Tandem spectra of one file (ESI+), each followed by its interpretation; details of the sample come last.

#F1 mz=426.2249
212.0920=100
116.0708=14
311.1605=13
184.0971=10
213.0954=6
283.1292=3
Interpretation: Ranked ion formulas (unconfirmed): C20H32N3O7+, score 0.18. By mass alone: 116.0708 C5H10NO2+. Elutes at 174 s.

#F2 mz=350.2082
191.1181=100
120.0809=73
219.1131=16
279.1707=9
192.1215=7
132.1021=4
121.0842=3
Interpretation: Tentatively Ala-Phe-Leu, CC(C)CC(NC(=O)C(Cc1ccccc1)NC(=O)C(C)N)C(=O)O or a related isomer (C18H27N3O4, [M+H]+). Elutes at 175 s.
Annotated peaks: 279.1707: C15H23N2O3+ (loss of C3H5NO); 219.1131: C12H15N2O2+; 191.1181: C11H15N2O+; 132.1021: C6H14NO2+
Structure candidates for C18H27N3O4 [M+H]+, most likely first: Ala-Phe-Leu, CC(C)CC(NC(=O)C(Cc1ccccc1)NC(=O)C(C)N)C(=O)O, p=0.11; Ala-Phe-Ile, CCC(C)C(NC(=O)C(Cc1ccccc1)NC(=O)C(C)N)C(=O)O, p=0.06; other, p=0.83

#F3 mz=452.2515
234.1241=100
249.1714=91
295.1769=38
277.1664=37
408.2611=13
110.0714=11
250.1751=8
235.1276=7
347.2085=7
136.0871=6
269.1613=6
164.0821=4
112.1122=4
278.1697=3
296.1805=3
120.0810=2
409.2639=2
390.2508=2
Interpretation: Best ion formula, uncertain: C21H34N5O6+. Elutes at 172 s.
Annotated peaks: 408.2611: C20H34N5O4+ (loss of CO2); 347.2085: C18H27N4O3+; 295.1769: C14H23N4O3+; 277.1664: C14H21N4O2+; 269.1613: C12H21N4O3+; 249.1714: C13H21N4O+; 234.1241: C12H16N3O2+; 164.0821: C8H10N3O+; 136.0871: C7H10N3+; 110.0714: C5H8N3+

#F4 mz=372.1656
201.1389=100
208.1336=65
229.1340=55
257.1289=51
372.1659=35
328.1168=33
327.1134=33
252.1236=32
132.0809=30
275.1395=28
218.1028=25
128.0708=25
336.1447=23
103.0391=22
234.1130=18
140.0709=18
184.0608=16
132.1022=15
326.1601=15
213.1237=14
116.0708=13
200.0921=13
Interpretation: Likely formula C17H25NO8 ([M+H]+, ion C17H26NO8+). This scan alone may not settle the call. Elutes at 173 s.
Annotated peaks: 372.1659: C17H26NO8+ precursor; 336.1447: C17H22NO6+ (loss of 2 H2O); 328.1168: C15H20O8+•; 326.1601: C16H24NO6+ (loss of CH2O2); 252.1236: C13H18NO4+; 234.1130: C13H16NO3+; 218.1028: C9H16NO5+; 208.1336: C12H18NO2+; 200.0921: C9H14NO4+; 184.0608: C8H10NO4+; 140.0709: C7H10NO2+; 132.1022: C6H14NO2+; 132.0809: C9H10N+; 128.0708: C6H10NO2+; 116.0708: C5H10NO2+; 103.0391: C4H7O3+

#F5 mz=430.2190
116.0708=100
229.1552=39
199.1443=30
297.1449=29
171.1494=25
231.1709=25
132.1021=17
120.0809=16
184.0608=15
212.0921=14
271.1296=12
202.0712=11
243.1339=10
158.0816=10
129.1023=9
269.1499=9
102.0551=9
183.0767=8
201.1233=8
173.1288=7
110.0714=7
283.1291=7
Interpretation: Best ion formula, uncertain: C19H32N3O8+. Elutes at 171 s.
Annotated peaks: 297.1449: C14H21N2O5+; 283.1291: C13H19N2O5+; 271.1296: C12H19N2O5+; 269.1499: C13H21N2O4+; 243.1339: C11H19N2O4+; 231.1709: C11H23N2O3+; 229.1552: C11H21N2O3+; 212.0921: C10H14NO4+; 202.0712: C8H12NO5+; 201.1233: C9H17N2O3+; 199.1443: C10H19N2O2+; 184.0608: C8H10NO4+; 183.0767: C8H11N2O3+; 173.1288: C8H17N2O2+; 171.1494: C9H19N2O+; 158.0816: C7H12NO3+; 132.1021: C6H14NO2+; 116.0708: C5H10NO2+; 110.0714: C5H8N3+; 102.0551: C4H8NO2+

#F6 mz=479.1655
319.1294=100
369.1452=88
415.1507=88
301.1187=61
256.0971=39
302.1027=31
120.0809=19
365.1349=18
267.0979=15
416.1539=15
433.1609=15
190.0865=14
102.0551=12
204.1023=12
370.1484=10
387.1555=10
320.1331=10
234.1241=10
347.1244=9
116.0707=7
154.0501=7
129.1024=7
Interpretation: Likely formula C22H26N2O10 ([M+H]+, ion C22H27N2O10+). This scan alone may not settle the call. Elutes at 174 s.
Annotated peaks: 433.1609: C21H25N2O8+ (loss of CH2O2); 415.1507: C21H23N2O7+ (loss of CH2O2 + H2O); 387.1555: C20H23N2O6+ (loss of C2H4O4); 369.1452: C20H21N2O5+; 365.1349: C17H21N2O7+; 347.1244: C17H19N2O6+; 319.1294: C16H19N2O5+; 302.1027: C16H16NO5+; 301.1187: C16H17N2O4+; 267.0979: C12H15N2O5+; 256.0971: C15H14NO3+; 204.1023: C12H14NO2+; 190.0865: C11H12NO2+; 154.0501: C7H8NO3+; 116.0707: C5H10NO2+; 102.0551: C4H8NO2+

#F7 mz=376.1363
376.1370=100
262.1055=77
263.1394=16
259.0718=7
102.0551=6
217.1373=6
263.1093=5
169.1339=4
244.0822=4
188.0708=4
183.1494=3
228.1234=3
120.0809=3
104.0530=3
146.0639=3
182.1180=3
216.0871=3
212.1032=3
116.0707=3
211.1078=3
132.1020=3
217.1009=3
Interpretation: Best ion formula, uncertain: C17H23NNaO7+. Elutes at 174 s.
Annotated peaks: 376.1370: C17H23NNaO7+ precursor; 262.1055: C12H17NNaO4+; 244.0822: C10H14NO6+; 228.1234: C11H18NO4+; 188.0708: C11H10NO2+; 102.0551: C4H8NO2+

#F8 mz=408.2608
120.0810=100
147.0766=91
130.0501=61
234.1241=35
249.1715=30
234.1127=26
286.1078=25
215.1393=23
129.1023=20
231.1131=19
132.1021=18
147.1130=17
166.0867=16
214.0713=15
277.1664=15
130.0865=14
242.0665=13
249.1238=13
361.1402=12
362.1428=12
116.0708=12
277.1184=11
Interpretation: Likely formula C20H33N5O4 ([M+H]+, ion C20H34N5O4+). This scan alone may not settle the call. Elutes at 172 s.
Annotated peaks: 277.1664: C14H21N4O2+; 277.1184: C14H17N2O4+; 249.1715: C13H21N4O+; 249.1238: C13H17N2O3+; 234.1241: C12H16N3O2+; 234.1127: C13H16NO3+; 231.1131: C13H15N2O2+; 215.1393: C10H19N2O3+; 166.0867: C9H12NO2+; 147.1130: C6H15N2O2+; 147.0766: C5H11N2O3+; 132.1021: C6H14NO2+; 130.0865: C6H12NO2+; 130.0501: C5H8NO3+; 116.0708: C5H10NO2+

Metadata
Species: Streptomyces sp. BK674
Mass spectrometer: Q Exactive
Study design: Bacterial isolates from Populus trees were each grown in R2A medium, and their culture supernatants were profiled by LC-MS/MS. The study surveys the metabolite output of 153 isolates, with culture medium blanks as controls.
Medium: R2A
Strain: Streptomyces sp. BK674
Extract: methanol-water (1:1)
Method: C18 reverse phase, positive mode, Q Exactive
Material: culture supernatant
Dataset: Populus trees 153 microbial isolates
Keywords: Populus tree, Plant-microbiome
